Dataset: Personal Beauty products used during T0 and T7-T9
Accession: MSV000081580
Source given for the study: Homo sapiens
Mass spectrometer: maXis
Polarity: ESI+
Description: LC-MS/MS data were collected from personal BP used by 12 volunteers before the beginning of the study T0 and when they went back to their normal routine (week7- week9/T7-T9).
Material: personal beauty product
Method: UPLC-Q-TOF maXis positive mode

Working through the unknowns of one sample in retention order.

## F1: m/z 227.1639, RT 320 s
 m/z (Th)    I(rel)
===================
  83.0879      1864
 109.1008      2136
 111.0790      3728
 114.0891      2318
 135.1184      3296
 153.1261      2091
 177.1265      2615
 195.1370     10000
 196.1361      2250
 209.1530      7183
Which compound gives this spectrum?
Ion C13H23O3+, likely [M+H]+ of C13H22O3; structure open. (p = 0.80).
Fragment ions: 109.1008 C8H13+ | 111.0790 C7H11O+ | 153.1261 C10H17O+ (loss of C3H6O2) | 177.1265 C12H17O+ (loss of CH6O2) | 195.1370 C12H19O2+ (loss of CH4O) | 209.1530 C13H21O2+ (loss of H2O)

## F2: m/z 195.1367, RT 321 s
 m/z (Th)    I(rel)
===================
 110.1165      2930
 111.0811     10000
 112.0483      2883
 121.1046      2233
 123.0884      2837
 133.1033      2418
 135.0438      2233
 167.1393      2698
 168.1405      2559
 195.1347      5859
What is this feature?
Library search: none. Formula: undetermined.

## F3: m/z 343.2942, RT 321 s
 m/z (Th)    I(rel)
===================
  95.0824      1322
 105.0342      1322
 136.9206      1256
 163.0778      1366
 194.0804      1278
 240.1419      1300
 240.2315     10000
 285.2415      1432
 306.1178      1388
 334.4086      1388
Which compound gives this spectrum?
Tentative composition C19H39N2O3+. Class: Carboxylic acids and derivatives. (p = 0.89).
Fragment ions: 105.0342 C7H5O+ | 240.2315 C15H30NO+ | 285.2415 C17H33O3+ (loss of C2H6N2)

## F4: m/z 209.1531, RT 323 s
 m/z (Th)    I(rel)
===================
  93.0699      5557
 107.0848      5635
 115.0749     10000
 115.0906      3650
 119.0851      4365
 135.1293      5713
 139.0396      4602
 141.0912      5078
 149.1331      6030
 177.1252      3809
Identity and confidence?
Tentative composition C13H21O2+. (p = 0.55).
Fragment ions: 93.0699 C7H9+ | 107.0848 C8H11+ | 115.0749 C6H11O2+ (loss of C7H10) | 119.0851 C9H11+ (loss of C4H10O2) | 141.0912 C8H13O2+ (loss of C5H8) | 149.1331 C11H17+ (loss of C2H4O2)

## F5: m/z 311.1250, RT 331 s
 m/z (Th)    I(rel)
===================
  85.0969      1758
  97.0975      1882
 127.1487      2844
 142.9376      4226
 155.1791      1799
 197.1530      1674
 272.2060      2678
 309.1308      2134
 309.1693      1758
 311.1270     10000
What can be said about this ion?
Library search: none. Formula: undetermined. By mass alone: 155.1791 C11H23+, 127.1487 C9H19+.

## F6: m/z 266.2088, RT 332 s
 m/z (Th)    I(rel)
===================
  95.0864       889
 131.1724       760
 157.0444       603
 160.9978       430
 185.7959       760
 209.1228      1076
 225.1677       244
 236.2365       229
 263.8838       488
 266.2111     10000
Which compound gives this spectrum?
Tentative composition C14H29NNaO2+. This ion alone may not settle the call.

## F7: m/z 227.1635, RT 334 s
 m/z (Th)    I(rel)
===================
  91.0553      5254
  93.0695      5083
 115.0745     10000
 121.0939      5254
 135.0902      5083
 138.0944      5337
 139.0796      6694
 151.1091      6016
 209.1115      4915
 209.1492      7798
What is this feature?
Tentative composition C13H23O3+. Some main peaks are unassigned, so the spectrum may be mixed.

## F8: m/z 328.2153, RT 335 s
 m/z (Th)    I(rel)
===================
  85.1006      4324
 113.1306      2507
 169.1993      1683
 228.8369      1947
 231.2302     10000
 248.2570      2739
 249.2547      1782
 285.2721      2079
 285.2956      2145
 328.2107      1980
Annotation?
Tentative composition C14H34NO5S+. This ion alone may not settle the call.

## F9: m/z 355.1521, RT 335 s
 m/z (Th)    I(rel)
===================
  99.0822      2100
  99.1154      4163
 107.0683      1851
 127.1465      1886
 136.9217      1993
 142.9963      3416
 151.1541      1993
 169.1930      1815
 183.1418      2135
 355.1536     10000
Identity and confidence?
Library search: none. Formula: undetermined. By mass alone: 142.9963 C5H3O5+, 99.1154 C7H15+.

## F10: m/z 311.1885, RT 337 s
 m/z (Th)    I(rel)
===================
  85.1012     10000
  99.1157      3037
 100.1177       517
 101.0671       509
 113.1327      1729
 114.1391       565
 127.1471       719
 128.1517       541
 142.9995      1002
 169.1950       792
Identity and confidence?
Tentatively C12-ae1s (tentative), CCCCCCCCCCCCOCCOS(=O)(=O)O or a related isomer (C14H30O5S, [M+H]+). Class: Organic sulfuric acids and derivatives. This ion alone may not settle the call. (p = 0.58).
Fragment ions: 85.1012 C6H13+ | 99.1157 C7H15+ | 113.1327 C8H17+ | 127.1471 C9H19+ | 142.9995 C2H7O5S+ | 169.1950 C12H25+

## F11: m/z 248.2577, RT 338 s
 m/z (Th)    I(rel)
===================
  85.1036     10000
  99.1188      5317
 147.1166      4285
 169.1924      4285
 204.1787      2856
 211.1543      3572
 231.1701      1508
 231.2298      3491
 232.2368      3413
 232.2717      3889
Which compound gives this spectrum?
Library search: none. Formula: undetermined. Neutral losses: NH3 to 231.2298.

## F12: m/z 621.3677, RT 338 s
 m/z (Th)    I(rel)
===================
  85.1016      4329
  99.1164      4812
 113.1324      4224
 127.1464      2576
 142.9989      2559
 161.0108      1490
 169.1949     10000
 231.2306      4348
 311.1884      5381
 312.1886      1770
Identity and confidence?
Tentative composition C28H61O10S2+. Class: Organic sulfuric acids and derivatives. (p = 0.77).
Fragment ions: 85.1016 C6H13+ | 99.1164 C7H15+ | 113.1324 C8H17+ | 142.9989 C6H7S2+ | 169.1949 C12H25+ | 231.2306 C14H31O2+

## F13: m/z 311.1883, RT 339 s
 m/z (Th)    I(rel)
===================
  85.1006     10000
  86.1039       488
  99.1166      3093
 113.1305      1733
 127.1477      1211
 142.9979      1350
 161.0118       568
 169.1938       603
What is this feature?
Tentatively C12-ae1s (tentative), CCCCCCCCCCCCOCCOS(=O)(=O)O or a related isomer (C14H30O5S, [M+H]+). Class: Organic sulfuric acids and derivatives. This ion alone may not settle the call. (p = 0.59).
Fragment ions: 85.1006 C6H13+ | 99.1166 C7H15+ | 127.1477 C9H19+ | 169.1938 C12H25+

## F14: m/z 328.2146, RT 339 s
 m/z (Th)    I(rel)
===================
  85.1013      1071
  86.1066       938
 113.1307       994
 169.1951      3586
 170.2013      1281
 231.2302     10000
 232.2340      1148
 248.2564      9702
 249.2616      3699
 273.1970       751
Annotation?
Tentatively C12-ae1s (tentative), CCCCCCCCCCCCOCCOS(=O)(=O)O or a related isomer (C14H30O5S, [M+NH4]+). Class: Organic sulfuric acids and derivatives. This ion alone may not settle the call. (p = 0.58).
Fragment ions: 85.1013 C6H13+ | 169.1951 C12H25+ | 231.2302 C14H31O2+ (loss of H3NO3S)

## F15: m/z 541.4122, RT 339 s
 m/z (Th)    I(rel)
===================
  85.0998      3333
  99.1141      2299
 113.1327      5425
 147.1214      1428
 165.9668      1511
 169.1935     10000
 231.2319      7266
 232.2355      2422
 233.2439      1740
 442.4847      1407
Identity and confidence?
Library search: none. Formula: undetermined. By mass alone: 169.1935 C12H25+, 113.1327 C8H17+, 85.0998 C6H13+.

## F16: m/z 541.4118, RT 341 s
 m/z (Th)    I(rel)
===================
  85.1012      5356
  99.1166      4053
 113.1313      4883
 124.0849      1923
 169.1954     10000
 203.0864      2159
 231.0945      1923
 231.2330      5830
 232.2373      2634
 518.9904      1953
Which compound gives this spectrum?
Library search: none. Formula: undetermined. By mass alone: 169.1954 C12H25+, 113.1313 C8H17+, 99.1166 C7H15+, 85.1012 C6H13+.

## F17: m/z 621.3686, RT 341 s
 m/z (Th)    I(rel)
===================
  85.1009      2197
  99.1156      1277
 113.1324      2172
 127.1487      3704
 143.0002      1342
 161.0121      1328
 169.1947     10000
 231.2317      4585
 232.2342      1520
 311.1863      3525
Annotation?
Tentative composition C28H61O10S2+. Class: Organic sulfuric acids and derivatives. (p = 0.77).
Fragment ions: 85.1009 C6H13+ | 99.1156 C7H15+ | 113.1324 C8H17+ | 127.1487 C9H19+ | 143.0002 C2H7O5S+ | 169.1947 C12H25+ | 231.2317 C14H31O2+
Chance of each structure for C14H30O5S [2M+H]+: C12-ae1s (tentative), CCCCCCCCCCCCOCCOS(=O)(=O)O: 11% | none of these: 89%

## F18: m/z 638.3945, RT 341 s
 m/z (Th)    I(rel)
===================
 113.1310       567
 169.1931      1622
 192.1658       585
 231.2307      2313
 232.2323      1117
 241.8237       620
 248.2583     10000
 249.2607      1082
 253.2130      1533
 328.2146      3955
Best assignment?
Tentative composition C28H64NO10S2+. This ion alone may not settle the call. Some main peaks are unassigned, so the spectrum may be mixed.

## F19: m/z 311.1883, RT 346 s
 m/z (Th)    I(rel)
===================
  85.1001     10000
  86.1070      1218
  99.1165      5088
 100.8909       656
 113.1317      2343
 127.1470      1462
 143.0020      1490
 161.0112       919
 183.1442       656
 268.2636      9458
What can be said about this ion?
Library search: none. Formula: undetermined. By mass alone: 127.1470 C9H19+, 113.1317 C8H17+, 99.1165 C7H15+, 85.1001 C6H13+.

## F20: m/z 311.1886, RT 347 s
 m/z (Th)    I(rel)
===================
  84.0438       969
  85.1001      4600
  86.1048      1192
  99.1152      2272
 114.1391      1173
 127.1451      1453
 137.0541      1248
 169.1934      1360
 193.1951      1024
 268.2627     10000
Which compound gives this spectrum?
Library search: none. Formula: undetermined. By mass alone: 169.1934 C12H25+, 85.1001 C6H13+.

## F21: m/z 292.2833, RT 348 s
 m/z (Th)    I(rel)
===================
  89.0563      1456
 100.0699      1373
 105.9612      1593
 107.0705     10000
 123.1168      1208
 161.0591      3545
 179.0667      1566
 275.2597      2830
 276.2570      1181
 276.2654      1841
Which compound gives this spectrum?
Ion C16H38NO3+, likely [M+NH4]+ of C16H34O3; structure open. This scan alone may not settle the call. (p = 0.90).
Fragment ions: 107.0705 C4H11O3+ | 123.1168 C9H15+ | 275.2597 C16H35O3+ (loss of NH3)
Chance of each structure for C16H34O3 [M+NH4]+: 2-(2-dodecoxyethoxy)ethanol, CCCCCCCCCCCCOCCOCCO: 42% | 2-[2-(10-methylundecoxy)ethoxy]ethanol, CC(C)CCCCCCCCCOCCOCCO: 3% | none of these: 55%

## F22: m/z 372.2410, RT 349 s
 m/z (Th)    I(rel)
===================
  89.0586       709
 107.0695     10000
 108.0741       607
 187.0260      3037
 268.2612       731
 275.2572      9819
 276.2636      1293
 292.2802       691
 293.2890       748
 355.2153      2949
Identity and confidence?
Tentatively 2-(2-dodecoxyethoxy)ethyl hydrogen sulfate, CCCCCCCCCCCCOCCOCCOS(=O)(=O)O or a related isomer (C16H34O6S, [M+NH4]+). Class: Organic sulfuric acids and derivatives. (p = 0.62).
Fragment ions: 89.0586 C4H9O2+ | 107.0695 C4H11O3+ | 187.0260 C4H11O6S+ | 275.2572 C16H35O3+ (loss of H3NO3S) | 355.2153 C16H35O6S+ (loss of NH3)
Chance of each structure for C16H34O6S [M+NH4]+: 2-(2-dodecoxyethoxy)ethyl hydrogen sulfate, CCCCCCCCCCCCOCCOCCOS(=O)(=O)O: 62% | none of these: 38%

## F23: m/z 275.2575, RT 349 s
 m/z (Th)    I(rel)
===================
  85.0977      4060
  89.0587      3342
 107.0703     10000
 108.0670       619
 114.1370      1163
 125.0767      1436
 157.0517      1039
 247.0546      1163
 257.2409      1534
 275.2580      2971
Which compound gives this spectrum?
Tentatively 2-(2-dodecoxyethoxy)ethanol, CCCCCCCCCCCCOCCOCCO or a related isomer (C16H34O3, [M+H]+). This scan alone may not settle the call. (p = 0.52).
Fragment ions: 107.0703 C4H11O3+ | 275.2580 C16H35O3+ (precursor)
Chance of each structure for C16H34O3 [M+H]+: 2-(2-dodecoxyethoxy)ethanol, CCCCCCCCCCCCOCCOCCO: 52% | none of these: 48%

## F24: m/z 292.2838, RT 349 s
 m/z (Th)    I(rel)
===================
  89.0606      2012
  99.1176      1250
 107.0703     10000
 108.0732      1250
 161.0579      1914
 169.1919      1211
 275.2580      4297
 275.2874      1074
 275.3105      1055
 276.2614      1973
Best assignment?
Ion C16H38NO3+, likely [M+NH4]+ of C16H34O3; structure open. This scan alone may not settle the call. (p = 0.90).
Fragment ions: 99.1176 C7H15+ | 107.0703 C4H11O3+ | 275.2580 C16H35O3+ (loss of NH3)
Chance of each structure for C16H34O3 [M+NH4]+: 2-(2-dodecoxyethoxy)ethanol, CCCCCCCCCCCCOCCOCCO: 42% | 2-[2-(10-methylundecoxy)ethoxy]ethanol, CC(C)CCCCCCCCCOCCOCCO: 3% | none of these: 55%

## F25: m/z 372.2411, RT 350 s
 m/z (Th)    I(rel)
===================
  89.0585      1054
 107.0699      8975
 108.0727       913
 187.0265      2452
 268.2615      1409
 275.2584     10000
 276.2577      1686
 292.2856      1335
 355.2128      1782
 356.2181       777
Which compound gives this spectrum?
Tentatively 2-(2-dodecoxyethoxy)ethyl hydrogen sulfate, CCCCCCCCCCCCOCCOCCOS(=O)(=O)O or a related isomer (C16H34O6S, [M+NH4]+). Class: Organic sulfuric acids and derivatives. (p = 0.61).
Fragment ions: 89.0585 C4H9O2+ | 107.0699 C4H11O3+ | 187.0265 C4H11O6S+ | 275.2584 C16H35O3+ (loss of H3NO3S) | 355.2128 C16H35O6S+ (loss of NH3)
Chance of each structure for C16H34O6S [M+NH4]+: 2-(2-dodecoxyethoxy)ethyl hydrogen sulfate, CCCCCCCCCCCCOCCOCCOS(=O)(=O)O: 61% | none of these: 39%

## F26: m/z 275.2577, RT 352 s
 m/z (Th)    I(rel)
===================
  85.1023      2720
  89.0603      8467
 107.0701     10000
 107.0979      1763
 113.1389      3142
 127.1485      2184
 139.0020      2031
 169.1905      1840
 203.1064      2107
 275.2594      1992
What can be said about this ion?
Tentatively 2-(2-dodecoxyethoxy)ethanol, CCCCCCCCCCCCOCCOCCO or a related isomer (C16H34O3, [M+H]+). (p = 0.58).
Fragment ions: 85.1023 C6H13+ | 107.0701 C4H11O3+ | 127.1485 C9H19+ | 275.2594 C16H35O3+ (precursor)
Chance of each structure for C16H34O3 [M+H]+: 2-(2-dodecoxyethoxy)ethanol, CCCCCCCCCCCCOCCOCCO: 58% | none of these: 42%

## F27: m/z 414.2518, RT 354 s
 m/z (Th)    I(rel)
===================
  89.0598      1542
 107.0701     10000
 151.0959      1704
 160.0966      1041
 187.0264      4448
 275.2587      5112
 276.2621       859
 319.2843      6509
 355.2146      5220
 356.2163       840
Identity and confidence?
Ion C18H40NO7S+, likely [M+NH4]+ of C18H36O7S; structure open. (p = 0.84).
Fragment ions: 89.0598 C4H9O2+ | 107.0701 C4H11O3+ | 151.0959 C6H15O4+ | 160.0966 C7H14NO3+ | 187.0264 C4H11O6S+ | 275.2587 C16H35O3+ | 319.2843 C18H39O4+ (loss of HNO3S) | 355.2146 C16H35O6S+ (loss of C2H5NO)
Chance of each structure for C18H36O7S [M+NH4]+: CCCCCCCCCCCCOCCOCCOS(=O)(=O)OC(C)=O (in silico): 16% | none of these: 84%

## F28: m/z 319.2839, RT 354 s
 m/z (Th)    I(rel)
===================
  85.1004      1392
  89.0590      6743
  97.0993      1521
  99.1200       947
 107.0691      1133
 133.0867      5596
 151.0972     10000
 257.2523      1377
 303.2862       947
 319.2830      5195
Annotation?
Tentative composition C18H39O4+. This ion alone may not settle the call. (p = 0.89).
Fragment ions: 85.1004 C6H13+ | 107.0691 C4H11O3+ | 151.0972 C6H15O4+ | 319.2830 C18H39O4+ (precursor)

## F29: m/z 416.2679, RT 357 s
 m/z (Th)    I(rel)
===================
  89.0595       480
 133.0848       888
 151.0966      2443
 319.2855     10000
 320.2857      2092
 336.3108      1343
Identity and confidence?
Tentatively 2-[2-(2-dodecoxyethoxy)ethoxy]ethyl hydrogen sulfate, CCCCCCCCCCCCOCCOCCOCCOS(=O)(=O)O or a related isomer (C18H38O7S, [M+NH4]+). (p = 0.64).
Fragment ions: 89.0595 C4H9O2+ | 133.0848 C6H13O3+ | 151.0966 C6H15O4+ | 319.2855 C18H39O4+ (loss of H3NO3S)
Chance of each structure for C18H38O7S [M+NH4]+: 2-[2-(2-dodecoxyethoxy)ethoxy]ethyl hydrogen sulfate, CCCCCCCCCCCCOCCOCCOCCOS(=O)(=O)O: 64% | none of these: 36%

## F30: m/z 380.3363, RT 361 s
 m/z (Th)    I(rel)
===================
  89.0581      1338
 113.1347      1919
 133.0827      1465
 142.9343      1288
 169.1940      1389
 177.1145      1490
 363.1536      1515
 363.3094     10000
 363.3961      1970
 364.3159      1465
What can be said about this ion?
Tentative composition C20H46NO5+. This scan alone may not settle the call.

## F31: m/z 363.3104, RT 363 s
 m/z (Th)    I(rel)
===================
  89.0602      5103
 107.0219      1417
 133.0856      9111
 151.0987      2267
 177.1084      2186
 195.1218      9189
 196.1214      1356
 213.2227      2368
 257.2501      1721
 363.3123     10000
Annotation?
Tentatively 3,6,9,12-Tetraoxatetracosan-1-ol, CCCCCCCCCCCCOCCOCCOCCOCCO or a related isomer (C20H42O5, [M+H]+). (p = 0.55).
Fragment ions: 195.1218 C8H19O5+ | 213.2227 C14H29O+ | 363.3123 C20H43O5+ (precursor)
Chance of each structure for C20H42O5 [M+H]+: 3,6,9,12-Tetraoxatetracosan-1-ol, CCCCCCCCCCCCOCCOCCOCCOCCO: 39% | none of these: 61%

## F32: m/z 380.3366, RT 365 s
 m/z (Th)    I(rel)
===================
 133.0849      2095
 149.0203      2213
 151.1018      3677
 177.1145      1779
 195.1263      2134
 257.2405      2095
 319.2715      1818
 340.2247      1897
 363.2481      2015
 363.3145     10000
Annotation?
Tentative composition C20H46NO5+. This scan alone may not settle the call.

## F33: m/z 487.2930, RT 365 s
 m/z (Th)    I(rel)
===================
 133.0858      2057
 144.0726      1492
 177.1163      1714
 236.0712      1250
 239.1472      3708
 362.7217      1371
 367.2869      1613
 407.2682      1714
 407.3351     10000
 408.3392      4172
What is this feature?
Composition C22H47O9S+; not identified further. This scan alone may not settle the call.

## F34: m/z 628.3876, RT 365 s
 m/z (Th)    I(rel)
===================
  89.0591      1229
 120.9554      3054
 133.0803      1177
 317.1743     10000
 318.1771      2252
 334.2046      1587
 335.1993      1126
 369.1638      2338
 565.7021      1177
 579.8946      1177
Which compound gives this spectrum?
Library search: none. Formula: undetermined. By mass alone: 89.0591 C4H9O2+.
